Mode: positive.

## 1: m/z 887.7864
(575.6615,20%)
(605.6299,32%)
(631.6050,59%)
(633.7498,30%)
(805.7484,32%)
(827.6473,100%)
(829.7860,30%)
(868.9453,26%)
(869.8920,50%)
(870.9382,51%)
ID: Ion formula probably C55H103N2O6+. This ion alone may not settle the call. Retention time: 1646 s.

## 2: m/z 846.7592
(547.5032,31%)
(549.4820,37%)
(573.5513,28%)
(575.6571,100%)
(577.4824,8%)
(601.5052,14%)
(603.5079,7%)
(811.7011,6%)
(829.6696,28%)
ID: Ion formula probably C53H100NO6+. Retention time: 1648 s.

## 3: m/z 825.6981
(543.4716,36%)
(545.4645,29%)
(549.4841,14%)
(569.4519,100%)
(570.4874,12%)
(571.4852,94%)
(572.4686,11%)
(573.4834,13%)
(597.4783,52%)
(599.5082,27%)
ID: Ion formula probably C51H94NaO6+. Retention time: 1650 s.

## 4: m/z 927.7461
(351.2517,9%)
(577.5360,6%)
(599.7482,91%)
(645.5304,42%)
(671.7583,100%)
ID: The ion is C59H100NaO6+. A better scan would help confirm this. Retention time: 1652 s.

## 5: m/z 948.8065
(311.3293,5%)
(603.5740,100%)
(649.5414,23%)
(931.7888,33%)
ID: Ion formula probably C61H106NO6+. Retention time: 1654 s.
Peak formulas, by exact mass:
- 603.5740: C40H75O3+

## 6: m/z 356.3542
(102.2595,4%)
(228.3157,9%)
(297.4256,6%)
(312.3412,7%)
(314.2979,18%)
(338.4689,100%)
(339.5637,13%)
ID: The ion is C22H46NO2+. A better scan would help confirm this. Much of the strong signal is not assigned to this ion. Retention time: 1655 s.

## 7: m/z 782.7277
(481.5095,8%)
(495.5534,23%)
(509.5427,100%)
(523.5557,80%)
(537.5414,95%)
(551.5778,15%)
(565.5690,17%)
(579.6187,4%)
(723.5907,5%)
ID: Ion formula probably C48H96NO6+. Retention time: 1656 s.

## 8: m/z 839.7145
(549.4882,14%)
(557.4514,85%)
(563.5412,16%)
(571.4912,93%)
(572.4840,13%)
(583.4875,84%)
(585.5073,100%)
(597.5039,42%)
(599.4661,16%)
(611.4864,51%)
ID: The ion is C52H96NaO6+. This ion alone may not settle the call. Retention time: 1657 s.

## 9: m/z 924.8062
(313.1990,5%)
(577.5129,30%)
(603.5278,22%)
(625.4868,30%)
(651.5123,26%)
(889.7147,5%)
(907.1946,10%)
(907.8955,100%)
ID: The ion is C59H106NO6+. Much of the strong signal is not assigned to this ion. Retention time: 1661 s.

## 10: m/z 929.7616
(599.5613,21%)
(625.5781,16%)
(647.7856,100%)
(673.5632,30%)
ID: The ion is C59H102NaO6+. A better scan would help confirm this. Retention time: 1663 s.

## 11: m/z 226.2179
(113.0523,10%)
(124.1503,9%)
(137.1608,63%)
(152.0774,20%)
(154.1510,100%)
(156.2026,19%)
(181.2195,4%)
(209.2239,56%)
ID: Ion formula probably C14H28NO+. A better scan would help confirm this. Much of the strong signal is not assigned to this ion. Retention time: 1664 s.

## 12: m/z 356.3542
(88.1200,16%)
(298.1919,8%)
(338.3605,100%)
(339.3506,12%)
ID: Likely formula C22H45NO2 ([M+H]+, ion C22H46NO2+). Much of the strong signal is not assigned to this ion. Retention time: 1664 s.

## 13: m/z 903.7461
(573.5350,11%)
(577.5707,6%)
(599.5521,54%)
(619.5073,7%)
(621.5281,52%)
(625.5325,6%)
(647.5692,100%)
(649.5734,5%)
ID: The ion is C57H100NaO6+. A better scan would help confirm this. Retention time: 1665 s.

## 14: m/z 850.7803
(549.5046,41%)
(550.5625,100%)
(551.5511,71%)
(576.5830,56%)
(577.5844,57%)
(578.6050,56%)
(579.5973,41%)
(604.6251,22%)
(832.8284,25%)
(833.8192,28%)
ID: Ion formula probably C53H102NO6+. The selected precursor is its M+2 isotope peak. Retention time: 1668 s.

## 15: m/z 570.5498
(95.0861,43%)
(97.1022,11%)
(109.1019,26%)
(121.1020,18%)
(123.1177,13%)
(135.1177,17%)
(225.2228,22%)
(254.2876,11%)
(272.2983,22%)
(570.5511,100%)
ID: Small ions: 135.1177 C10H15+, 123.1177 C9H15+, 121.1020 C9H13+, 109.1019 C8H13+, 97.1022 C7H13+, 95.0861 C7H11+. No confident formula. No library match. Retention time: 1668 s.

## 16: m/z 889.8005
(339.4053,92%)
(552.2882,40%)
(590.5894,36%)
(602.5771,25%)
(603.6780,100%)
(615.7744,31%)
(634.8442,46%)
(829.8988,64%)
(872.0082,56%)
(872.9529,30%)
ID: Ion formula probably C55H105N2O6+. This ion alone may not settle the call. Retention time: 1669 s.

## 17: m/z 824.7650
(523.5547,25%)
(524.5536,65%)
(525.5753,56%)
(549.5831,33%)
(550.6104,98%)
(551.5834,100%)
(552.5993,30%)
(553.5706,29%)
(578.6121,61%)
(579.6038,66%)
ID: Ion formula probably C51H100NO6+. The selected precursor is its M+2 isotope peak. Retention time: 1670 s.

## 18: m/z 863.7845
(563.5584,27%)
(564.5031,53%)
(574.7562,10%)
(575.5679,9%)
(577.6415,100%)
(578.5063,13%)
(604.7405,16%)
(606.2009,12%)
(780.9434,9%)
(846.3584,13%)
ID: Ion formula probably C53H103N2O6+. This ion alone may not settle the call. Confidence 0.62. Retention time: 1670 s.
Peak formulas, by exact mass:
- 578.5063: C35H66N2O4+•
- 577.6415: C39H81N2+
- 564.5031: C35H66NO4+

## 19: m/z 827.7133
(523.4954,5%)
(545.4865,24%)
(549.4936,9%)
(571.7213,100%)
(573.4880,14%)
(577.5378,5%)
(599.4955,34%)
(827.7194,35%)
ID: Ion formula probably C51H96NaO6+. A better scan would help confirm this. Retention time: 1671 s.

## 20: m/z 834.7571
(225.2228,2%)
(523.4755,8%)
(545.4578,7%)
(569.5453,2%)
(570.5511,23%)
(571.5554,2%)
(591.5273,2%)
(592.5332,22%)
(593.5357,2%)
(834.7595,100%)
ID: Ion formula probably C52H100NO6+. A better scan would help confirm this. Confidence 0.71. Retention time: 1672 s.
Peak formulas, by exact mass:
- 834.7595: C52H100NO6+ precursor
- 592.5332: C37H70NO4+
- 523.4755: C33H63O4+
- 225.2228: C15H29O+

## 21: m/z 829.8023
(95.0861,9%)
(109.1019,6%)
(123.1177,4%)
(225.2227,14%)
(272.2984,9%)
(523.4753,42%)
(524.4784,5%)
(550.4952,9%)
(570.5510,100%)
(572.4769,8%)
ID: Small ions: 109.1019 C8H13+, 95.0861 C7H11+. No confident formula. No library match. Retention time: 1673 s.

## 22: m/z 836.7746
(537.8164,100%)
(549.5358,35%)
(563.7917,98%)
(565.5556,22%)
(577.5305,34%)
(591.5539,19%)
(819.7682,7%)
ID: Ion formula probably C52H102NO6+. A better scan would help confirm this. Much of the strong signal is not assigned to this ion. Retention time: 1678 s.

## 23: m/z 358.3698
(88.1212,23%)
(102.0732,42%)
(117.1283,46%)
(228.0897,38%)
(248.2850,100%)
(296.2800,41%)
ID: The ion is C22H48NO2+. Retention time: 1679 s.

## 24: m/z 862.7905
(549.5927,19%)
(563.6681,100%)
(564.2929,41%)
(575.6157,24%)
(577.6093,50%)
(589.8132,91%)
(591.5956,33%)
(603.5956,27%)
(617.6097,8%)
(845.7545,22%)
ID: Ion formula probably C54H104NO6+. A better scan would help confirm this. Retention time: 1679 s.

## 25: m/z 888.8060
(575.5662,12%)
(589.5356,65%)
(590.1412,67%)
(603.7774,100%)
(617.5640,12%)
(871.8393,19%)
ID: Ion formula probably C56H106NO6+. Retention time: 1681 s.

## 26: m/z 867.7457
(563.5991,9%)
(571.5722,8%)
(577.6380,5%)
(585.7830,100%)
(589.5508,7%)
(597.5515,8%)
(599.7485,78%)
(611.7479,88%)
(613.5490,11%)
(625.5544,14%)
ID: The ion is C54H100NaO6+. A better scan would help confirm this. Retention time: 1682 s.

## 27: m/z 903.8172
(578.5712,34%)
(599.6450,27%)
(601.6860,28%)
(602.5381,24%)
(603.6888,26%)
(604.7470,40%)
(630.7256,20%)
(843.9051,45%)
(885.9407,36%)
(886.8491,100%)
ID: Ion formula probably C56H107N2O6+. This ion alone may not settle the call. Retention time: 1683 s.

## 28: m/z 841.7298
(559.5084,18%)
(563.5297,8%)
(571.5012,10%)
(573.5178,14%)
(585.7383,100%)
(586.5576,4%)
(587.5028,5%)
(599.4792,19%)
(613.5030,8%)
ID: The ion is C52H98NaO6+. A better scan would help confirm this. Much of the strong signal is not assigned to this ion. Retention time: 1684 s.

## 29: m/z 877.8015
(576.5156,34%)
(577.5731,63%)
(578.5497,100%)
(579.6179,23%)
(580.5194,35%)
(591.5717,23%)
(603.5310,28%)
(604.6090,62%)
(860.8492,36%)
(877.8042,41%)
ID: Ion formula probably C54H105N2O6+. A better scan would help confirm this. Retention time: 1685 s.

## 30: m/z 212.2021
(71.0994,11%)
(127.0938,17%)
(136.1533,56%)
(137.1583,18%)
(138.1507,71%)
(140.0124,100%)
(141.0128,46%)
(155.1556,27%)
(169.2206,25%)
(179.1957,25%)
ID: Ion formula probably C13H26NO+. Much of the strong signal is not assigned to this ion. Retention time: 1686 s.

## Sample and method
Source: Homo sapiens
MS platform: LTQ Orbitrap Velos
Strain: HEK293T
Material: cells
Treatment: viral protein orf7b plasmid
Time: 48 h
Data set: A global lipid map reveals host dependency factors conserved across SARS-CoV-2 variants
